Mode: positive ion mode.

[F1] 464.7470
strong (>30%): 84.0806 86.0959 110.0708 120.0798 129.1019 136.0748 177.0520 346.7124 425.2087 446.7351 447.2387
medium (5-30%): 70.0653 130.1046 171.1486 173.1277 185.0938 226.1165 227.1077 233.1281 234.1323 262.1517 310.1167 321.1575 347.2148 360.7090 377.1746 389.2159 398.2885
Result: Mass differences fit H2O to 446.7351. Low-mass fragments fit 86.0959 C5H12N+, 84.0806 C5H10N+, 70.0653 C4H8N+. Often a marker: 86.0959 (leucine or isoleucine immonium), 84.0806 (lysine or pipecolate immonium), 70.0653 (proline immonium); isomers are possible. No formula scored well. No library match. Retention 3.1 min.

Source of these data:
Sample origin: Solanum tuberosum
Acquired on: maXis
Preparation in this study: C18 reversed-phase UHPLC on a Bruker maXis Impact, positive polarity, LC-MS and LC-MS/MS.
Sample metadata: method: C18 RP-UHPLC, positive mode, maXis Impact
Dataset: Food potato 2018
